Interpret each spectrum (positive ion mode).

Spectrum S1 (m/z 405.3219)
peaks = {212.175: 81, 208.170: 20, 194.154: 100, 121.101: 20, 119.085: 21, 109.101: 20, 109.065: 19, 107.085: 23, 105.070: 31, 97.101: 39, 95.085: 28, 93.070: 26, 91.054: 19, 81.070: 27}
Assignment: Small ions: 121.101 C9H13+, 119.085 C9H11+, 109.101 C8H13+, 109.065 C7H9O+, 107.085 C8H11+, 105.070 C8H9+, 97.101 C7H13+, 95.085 C7H11+, 93.070 C7H9+, 91.054 C7H7+, 81.070 C6H9+. Elutes at 10.2 min.

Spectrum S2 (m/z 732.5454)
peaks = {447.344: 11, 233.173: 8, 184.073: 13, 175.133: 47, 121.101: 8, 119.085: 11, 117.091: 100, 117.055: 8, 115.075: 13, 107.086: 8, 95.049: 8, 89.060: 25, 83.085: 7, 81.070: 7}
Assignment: Small ions: 121.101 C9H13+, 119.085 C9H11+, 117.091 C6H13O2+, 117.055 C5H9O3+, 115.075 C6H11O2+, 107.086 C8H11+, 95.049 C6H7O+, 89.060 C4H9O2+, 83.085 C6H11+, 81.070 C6H9+. Elutes at 9.9 min.

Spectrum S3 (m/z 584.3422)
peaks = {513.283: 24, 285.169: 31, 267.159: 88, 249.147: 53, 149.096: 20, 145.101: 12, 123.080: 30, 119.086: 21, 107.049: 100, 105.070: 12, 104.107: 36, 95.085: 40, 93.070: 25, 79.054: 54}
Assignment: Small ions: 149.096 C10H13O+, 123.080 C8H11O+, 119.086 C9H11+, 107.049 C7H7O+, 105.070 C8H9+, 104.107 C5H14NO+, 95.085 C7H11+, 93.070 C7H9+, 79.054 C6H7+. Elutes at 9.9 min.

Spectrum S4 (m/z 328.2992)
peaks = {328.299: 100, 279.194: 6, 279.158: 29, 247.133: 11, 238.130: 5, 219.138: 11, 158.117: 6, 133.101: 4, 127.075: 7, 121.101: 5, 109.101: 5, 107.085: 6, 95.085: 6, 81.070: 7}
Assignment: Small ions: 127.075 C7H11O2+, 121.101 C9H13+, 109.101 C8H13+, 107.085 C8H11+, 95.085 C7H11+, 81.070 C6H9+. Elutes at 10.1 min.

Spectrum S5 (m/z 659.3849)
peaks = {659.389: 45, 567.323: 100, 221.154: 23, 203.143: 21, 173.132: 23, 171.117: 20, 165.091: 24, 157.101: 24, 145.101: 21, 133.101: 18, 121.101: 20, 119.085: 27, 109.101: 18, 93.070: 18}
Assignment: Small ions: 173.132 C13H17+, 171.117 C13H15+, 165.091 C10H13O2+, 157.101 C12H13+, 121.101 C9H13+, 119.085 C9H11+, 109.101 C8H13+, 93.070 C7H9+. Elutes at 10.2 min.

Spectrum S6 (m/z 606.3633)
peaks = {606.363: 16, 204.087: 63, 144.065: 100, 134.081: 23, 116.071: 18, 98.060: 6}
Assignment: Small ions: 144.065 C6H10NO3+, 134.081 C5H12NO3+, 116.071 C5H10NO2+, 98.060 C5H8NO+. Elutes at 10.3 min.

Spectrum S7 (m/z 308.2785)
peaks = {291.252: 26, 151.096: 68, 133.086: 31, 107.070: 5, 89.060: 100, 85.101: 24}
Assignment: Small ions: 151.096 C6H15O4+, 89.060 C4H9O2+, 85.101 C6H13+. Elutes at 10.4 min.

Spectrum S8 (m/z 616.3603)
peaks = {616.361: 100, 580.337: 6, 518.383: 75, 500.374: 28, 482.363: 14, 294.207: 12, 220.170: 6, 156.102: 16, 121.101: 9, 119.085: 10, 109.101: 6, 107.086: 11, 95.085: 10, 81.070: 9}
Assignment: Small ions: 156.102 C8H14NO2+, 121.101 C9H13+, 119.085 C9H11+, 109.101 C8H13+, 107.086 C8H11+, 95.085 C7H11+, 81.070 C6H9+. Elutes at 10.0 min.

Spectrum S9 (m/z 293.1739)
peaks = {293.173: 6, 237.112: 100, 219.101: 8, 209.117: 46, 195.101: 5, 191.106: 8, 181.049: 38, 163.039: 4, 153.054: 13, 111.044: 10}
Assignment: Small ions: 153.054 C8H9O3+, 111.044 C6H7O2+. Elutes at 10.0 min.

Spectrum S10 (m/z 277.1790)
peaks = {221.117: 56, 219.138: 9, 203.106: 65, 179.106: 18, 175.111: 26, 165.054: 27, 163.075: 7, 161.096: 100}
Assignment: No confident match or formula. Elutes at 10.3 min.

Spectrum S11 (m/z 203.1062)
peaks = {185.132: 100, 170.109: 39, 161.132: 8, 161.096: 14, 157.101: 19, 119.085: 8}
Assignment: Small ions: 157.101 C12H13+, 119.085 C9H11+. Elutes at 10.4 min.

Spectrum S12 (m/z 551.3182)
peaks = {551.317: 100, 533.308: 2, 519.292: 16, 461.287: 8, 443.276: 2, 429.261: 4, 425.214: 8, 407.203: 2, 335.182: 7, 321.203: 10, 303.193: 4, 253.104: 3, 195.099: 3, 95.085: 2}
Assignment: Small ions: 95.085 C7H11+. Elutes at 10.2 min.

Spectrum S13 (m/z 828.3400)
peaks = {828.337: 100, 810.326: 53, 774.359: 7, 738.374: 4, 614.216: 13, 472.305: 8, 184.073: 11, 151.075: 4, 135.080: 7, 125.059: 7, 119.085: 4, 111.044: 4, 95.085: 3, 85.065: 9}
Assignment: Small ions: 151.075 C9H11O2+, 135.080 C9H11O+, 125.059 C7H9O2+, 119.085 C9H11+, 111.044 C6H7O2+, 95.085 C7H11+, 85.065 C5H9O+. Elutes at 10.0 min.

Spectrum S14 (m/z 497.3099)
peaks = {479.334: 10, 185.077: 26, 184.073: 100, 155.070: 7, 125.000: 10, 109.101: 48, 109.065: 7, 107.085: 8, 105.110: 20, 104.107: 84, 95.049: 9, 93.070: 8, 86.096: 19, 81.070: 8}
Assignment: Small ions: 155.070 C8H11O3+, 109.101 C8H13+, 109.065 C7H9O+, 107.085 C8H11+, 104.107 C5H14NO+, 95.049 C6H7O+, 93.070 C7H9+, 86.096 C5H12N+, 81.070 C6H9+. Elutes at 10.2 min.

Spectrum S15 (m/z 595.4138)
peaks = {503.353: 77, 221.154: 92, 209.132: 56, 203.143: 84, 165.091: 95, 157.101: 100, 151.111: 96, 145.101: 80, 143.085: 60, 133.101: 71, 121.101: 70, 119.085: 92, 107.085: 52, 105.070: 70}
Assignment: Small ions: 165.091 C10H13O2+, 157.101 C12H13+, 151.111 C10H15O+, 143.085 C11H11+, 121.101 C9H13+, 119.085 C9H11+, 107.085 C8H11+, 105.070 C8H9+. Elutes at 10.1 min.

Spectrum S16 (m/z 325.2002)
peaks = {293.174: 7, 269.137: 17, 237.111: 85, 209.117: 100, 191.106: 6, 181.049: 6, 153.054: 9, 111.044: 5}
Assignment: Small ions: 153.054 C8H9O3+, 111.044 C6H7O2+. Elutes at 10.1 min.

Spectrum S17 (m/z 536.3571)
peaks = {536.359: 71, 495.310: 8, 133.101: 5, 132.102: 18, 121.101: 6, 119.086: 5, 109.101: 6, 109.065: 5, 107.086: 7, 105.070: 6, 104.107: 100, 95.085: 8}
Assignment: Small ions: 132.102 C6H14NO2+, 121.101 C9H13+, 119.086 C9H11+, 109.101 C8H13+, 109.065 C7H9O+, 107.086 C8H11+, 105.070 C8H9+, 104.107 C5H14NO+, 95.085 C7H11+. Elutes at 10.0 min.

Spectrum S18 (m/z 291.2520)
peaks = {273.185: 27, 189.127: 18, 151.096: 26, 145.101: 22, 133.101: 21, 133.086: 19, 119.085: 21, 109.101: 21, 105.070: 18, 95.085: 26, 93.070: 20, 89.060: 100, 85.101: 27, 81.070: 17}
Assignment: Small ions: 151.096 C6H15O4+, 89.060 C4H9O2+, 85.101 C6H13+, 81.070 C6H9+. Elutes at 10.4 min.

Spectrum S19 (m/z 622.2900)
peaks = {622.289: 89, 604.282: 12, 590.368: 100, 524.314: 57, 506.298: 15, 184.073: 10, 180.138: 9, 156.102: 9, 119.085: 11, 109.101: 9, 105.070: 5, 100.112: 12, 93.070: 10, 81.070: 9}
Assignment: Small ions: 119.085 C9H11+, 109.101 C8H13+, 105.070 C8H9+, 100.112 C6H14N+, 93.070 C7H9+, 81.070 C6H9+. Elutes at 10.2 min.

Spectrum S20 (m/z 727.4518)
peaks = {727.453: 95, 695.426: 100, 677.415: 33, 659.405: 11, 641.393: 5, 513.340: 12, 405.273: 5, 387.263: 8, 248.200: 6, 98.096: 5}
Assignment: Small ions: 98.096 C6H12N+. Elutes at 9.9 min.

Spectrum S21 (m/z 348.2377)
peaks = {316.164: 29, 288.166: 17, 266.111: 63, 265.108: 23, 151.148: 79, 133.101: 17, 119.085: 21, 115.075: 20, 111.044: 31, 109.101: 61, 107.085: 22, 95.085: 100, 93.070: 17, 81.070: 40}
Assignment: Small ions: 151.148 C11H19+, 119.085 C9H11+, 115.075 C6H11O2+, 111.044 C6H7O2+, 109.101 C8H13+, 107.085 C8H11+, 95.085 C7H11+, 93.070 C7H9+, 81.070 C6H9+. Elutes at 10.2 min.

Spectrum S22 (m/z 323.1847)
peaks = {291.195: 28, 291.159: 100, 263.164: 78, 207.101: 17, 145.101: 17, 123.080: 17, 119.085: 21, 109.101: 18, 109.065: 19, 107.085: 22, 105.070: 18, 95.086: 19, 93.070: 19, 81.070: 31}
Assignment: Small ions: 123.080 C8H11O+, 119.085 C9H11+, 109.101 C8H13+, 109.065 C7H9O+, 107.085 C8H11+, 105.070 C8H9+, 95.086 C7H11+, 93.070 C7H9+, 81.070 C6H9+. Elutes at 10.2 min.

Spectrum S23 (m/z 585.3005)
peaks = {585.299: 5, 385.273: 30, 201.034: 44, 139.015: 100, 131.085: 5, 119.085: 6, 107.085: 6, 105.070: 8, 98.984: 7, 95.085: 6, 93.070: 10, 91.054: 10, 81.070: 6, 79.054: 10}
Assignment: Small ions: 131.085 C10H11+, 119.085 C9H11+, 107.085 C8H11+, 105.070 C8H9+, 95.085 C7H11+, 93.070 C7H9+, 91.054 C7H7+, 81.070 C6H9+, 79.054 C6H7+. Elutes at 9.9 min.

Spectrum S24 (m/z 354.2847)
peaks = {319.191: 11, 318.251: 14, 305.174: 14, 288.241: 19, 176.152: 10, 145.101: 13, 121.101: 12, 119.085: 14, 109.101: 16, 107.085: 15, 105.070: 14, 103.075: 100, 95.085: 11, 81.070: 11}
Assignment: Small ions: 121.101 C9H13+, 119.085 C9H11+, 109.101 C8H13+, 107.085 C8H11+, 105.070 C8H9+, 103.075 C5H11O2+, 95.085 C7H11+, 81.070 C6H9+. Elutes at 9.8 min.

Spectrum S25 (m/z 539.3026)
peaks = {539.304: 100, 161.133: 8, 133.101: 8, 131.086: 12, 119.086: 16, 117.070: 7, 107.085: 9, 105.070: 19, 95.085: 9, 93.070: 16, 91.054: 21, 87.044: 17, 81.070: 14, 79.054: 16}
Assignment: Small ions: 131.086 C10H11+, 119.086 C9H11+, 117.070 C9H9+, 107.085 C8H11+, 105.070 C8H9+, 95.085 C7H11+, 93.070 C7H9+, 91.054 C7H7+, 87.044 C4H7O2+, 81.070 C6H9+, 79.054 C6H7+. Elutes at 10.0 min.

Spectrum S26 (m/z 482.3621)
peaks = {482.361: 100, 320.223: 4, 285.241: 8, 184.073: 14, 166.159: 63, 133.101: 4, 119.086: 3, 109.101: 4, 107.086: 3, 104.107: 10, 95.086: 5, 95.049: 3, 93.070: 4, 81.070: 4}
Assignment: Small ions: 166.159 C11H20N+, 109.101 C8H13+, 104.107 C5H14NO+, 95.086 C7H11+, 93.070 C7H9+, 81.070 C6H9+. Elutes at 10.0 min.

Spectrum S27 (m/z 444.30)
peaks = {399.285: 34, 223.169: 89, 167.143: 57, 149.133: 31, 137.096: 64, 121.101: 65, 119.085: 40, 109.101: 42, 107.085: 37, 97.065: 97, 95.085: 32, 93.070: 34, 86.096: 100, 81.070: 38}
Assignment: Small ions: 167.143 C11H19O+, 149.133 C11H17+, 137.096 C9H13O+, 121.101 C9H13+, 119.085 C9H11+, 109.101 C8H13+, 107.085 C8H11+, 97.065 C6H9O+, 95.085 C7H11+, 93.070 C7H9+, 86.096 C5H12N+, 81.070 C6H9+. Elutes at 10.3 min.

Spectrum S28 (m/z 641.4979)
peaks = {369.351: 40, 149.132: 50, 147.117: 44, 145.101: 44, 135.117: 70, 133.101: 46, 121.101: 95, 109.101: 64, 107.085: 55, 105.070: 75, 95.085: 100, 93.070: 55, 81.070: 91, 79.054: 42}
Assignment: Small ions: 149.132 C11H17+, 147.117 C11H15+, 135.117 C10H15+, 121.101 C9H13+, 109.101 C8H13+, 107.085 C8H11+, 105.070 C8H9+, 95.085 C7H11+, 93.070 C7H9+, 81.070 C6H9+, 79.054 C6H7+. Elutes at 10.0 min.

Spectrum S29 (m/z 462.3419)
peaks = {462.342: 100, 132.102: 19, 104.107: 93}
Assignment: Small ions: 132.102 C6H14NO2+, 104.107 C5H14NO+. Elutes at 10.0 min.
